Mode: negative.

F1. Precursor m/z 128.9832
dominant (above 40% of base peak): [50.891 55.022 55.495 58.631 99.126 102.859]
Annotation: Ion formula probably C4HO5-. Much of the strong signal is not assigned to this ion. The spectrum may be mixed. Elutes at 6.9 min. CE 30.

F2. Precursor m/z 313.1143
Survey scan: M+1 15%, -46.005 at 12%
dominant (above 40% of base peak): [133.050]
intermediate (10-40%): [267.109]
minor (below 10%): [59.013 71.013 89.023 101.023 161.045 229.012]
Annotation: Ion formula probably C11H21O10-. Confidence 0.81. Elutes at 7.5 min. CE 30.
Annotated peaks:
  m/z 161.045 C6H9O5- loss of C5H12O5
  m/z 133.050 C5H9O4- loss of C6H12O6
  m/z 101.023 C4H5O3-
  m/z 89.023 C3H5O3-
  m/z 71.013 C3H3O2-

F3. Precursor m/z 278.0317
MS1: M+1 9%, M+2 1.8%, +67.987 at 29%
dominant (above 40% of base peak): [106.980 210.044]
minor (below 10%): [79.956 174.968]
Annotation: Reads as inorganic or metal-containing ion. Confidence 0.80. Elutes at 7.6 min. CE 30.

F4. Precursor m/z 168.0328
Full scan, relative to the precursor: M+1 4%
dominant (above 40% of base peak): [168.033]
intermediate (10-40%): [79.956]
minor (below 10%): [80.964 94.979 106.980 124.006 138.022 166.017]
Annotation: Candidate ion formulas, none certain: C4H10NO4S- (100% of fragment height). Top candidate: [M-H]- of C4H11NO4S. Under C4H10NO4S-: fragments: 138.022 C3H8NO3S-, 124.006 C2H6NO3S-, 106.980 C2H3O3S-, 94.979 CH3O3S-, 80.964 HO3S-. Elutes at 7.6 min. CE 30.

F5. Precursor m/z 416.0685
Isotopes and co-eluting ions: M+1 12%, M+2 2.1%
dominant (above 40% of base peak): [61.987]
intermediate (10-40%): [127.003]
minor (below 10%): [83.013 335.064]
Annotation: By mass alone: 127.003 C5H3O4-, 83.013 C4H3O2-. Candidate ion formulas, none certain: C16H18NO10S- (100% of fragment height). Elutes at 7.8 min. CE 30.

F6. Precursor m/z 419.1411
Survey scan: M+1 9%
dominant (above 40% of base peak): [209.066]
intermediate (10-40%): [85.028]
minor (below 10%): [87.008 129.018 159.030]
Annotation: Composition C14H27O14-; not identified further. Another ion of the same compound would help confirm this. Elutes at 8.0 min. CE 30.

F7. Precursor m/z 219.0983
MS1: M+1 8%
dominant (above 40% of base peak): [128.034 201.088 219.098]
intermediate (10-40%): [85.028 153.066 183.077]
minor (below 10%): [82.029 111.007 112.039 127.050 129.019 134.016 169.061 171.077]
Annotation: Losses from the precursor: C3H9NO2 to 128.034. By mass alone: 128.034 C5H6NO3-, 112.039 C5H6NO2-, 111.007 C5H3O3-, 85.028 C4H5O2-, 82.029 C4H4NO-. Elutes at 8.8 min. CE 30.

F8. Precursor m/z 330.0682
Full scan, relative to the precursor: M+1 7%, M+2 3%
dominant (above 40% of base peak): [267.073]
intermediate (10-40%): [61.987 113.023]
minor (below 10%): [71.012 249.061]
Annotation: By mass alone: 113.023 C5H5O3-. Elutes at 9.0 min. CE 30.

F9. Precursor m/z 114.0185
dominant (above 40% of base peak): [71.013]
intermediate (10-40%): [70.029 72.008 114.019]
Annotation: Losses from the precursor: C2H2O to 72.008, HNCO to 71.013, CO2 to 70.029. By mass alone: 72.008 C2H2NO2-, 71.013 C3H3O2-, 70.029 C3H4NO-. Elutes at 9.1 min. CE 30.

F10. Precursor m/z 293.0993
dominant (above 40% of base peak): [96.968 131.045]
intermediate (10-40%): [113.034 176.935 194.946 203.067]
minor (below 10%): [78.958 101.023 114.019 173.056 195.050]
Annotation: Likely formula C10H18N2O8 ([M-H]-, ion C10H17N2O8-). A better scan would help confirm this. Confidence 0.91. The spectrum may be mixed. Elutes at 9.2 min. CE 30.
Chance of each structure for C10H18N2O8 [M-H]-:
  NC(=O)CC(N)C(=O)OCC1OC(O)C(O)C(O)C1O (7%)
  NC(=O)CC(N)C(=O)OCC(=O)C(O)C(O)C(O)CO (5%)
  none of these (88%)
Annotated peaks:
  m/z 203.067 C7H11N2O5- loss of C3H6O3
  m/z 195.050 C6H11O7- loss of C4H6N2O
  m/z 173.056 C6H9N2O4- loss of C4H8O4
  m/z 131.045 C4H7N2O3- loss of C6H10O5
  m/z 114.019 C4H4NO3- loss of C6H13NO5
  m/z 113.034 C4H5N2O2- loss of C6H12O6
  m/z 101.023 C4H5O3- loss of C6H12N2O5

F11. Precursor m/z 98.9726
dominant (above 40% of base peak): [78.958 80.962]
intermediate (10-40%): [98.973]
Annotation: Reads as inorganic or metal-containing ion. Confidence 0.65. Elutes at 9.2 min. CE 30.

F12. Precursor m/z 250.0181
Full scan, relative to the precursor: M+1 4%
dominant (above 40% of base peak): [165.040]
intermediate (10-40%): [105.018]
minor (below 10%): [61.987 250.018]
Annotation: By mass alone: 105.018 C3H5O4-. Elutes at 9.5 min. CE 30.

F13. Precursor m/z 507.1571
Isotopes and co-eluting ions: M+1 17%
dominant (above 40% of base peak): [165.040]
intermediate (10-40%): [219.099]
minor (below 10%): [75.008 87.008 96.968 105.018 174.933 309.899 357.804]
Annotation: Candidate ion formulas, none certain: C22H29N4O6P2- (87% of fragment height). Elutes at 9.7 min. CE 30.

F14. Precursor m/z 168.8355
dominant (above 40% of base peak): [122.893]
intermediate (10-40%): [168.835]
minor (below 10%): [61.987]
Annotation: Reads as inorganic or metal-containing ion. Confidence 0.80. The spectrum may be mixed. Elutes at 10.5 min. CE 30.

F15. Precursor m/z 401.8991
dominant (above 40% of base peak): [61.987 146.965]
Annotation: Likely salt cluster ion: N5O15Na4-. Confidence 0.97. Elutes at 12.7 min. CE 30.

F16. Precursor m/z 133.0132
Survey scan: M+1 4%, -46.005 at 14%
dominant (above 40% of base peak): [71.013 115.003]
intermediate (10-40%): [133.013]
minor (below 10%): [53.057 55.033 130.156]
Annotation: Composition C4H5O5-; not identified further. A better scan would help confirm this. Confidence 0.93. Elutes at 12.9 min. CE 30.
Annotated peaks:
  m/z 133.013 C4H5O5- precursor
  m/z 115.003 C4H3O4- loss of H2O
  m/z 71.013 C3H3O2- loss of CH2O3

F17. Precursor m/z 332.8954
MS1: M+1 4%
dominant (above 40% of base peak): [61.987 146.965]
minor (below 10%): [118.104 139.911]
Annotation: Reads as inorganic or metal-containing ion. Confidence 0.65. Elutes at 13.6 min. CE 30.

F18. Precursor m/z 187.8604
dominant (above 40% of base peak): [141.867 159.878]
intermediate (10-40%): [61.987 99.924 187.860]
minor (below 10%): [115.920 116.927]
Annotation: Reads as inorganic or metal-containing ion. Confidence 0.80. Elutes at 14.8 min. CE 30.

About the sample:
Organism: Arabidopsis thaliana
Instrument: Thermo Q Exactive HF hybrid Orbitrap
Material: plant tissue
Method: HILIC amide, negative mode
Project: Arabidopsis Nit1 knockout metabolomics
Repository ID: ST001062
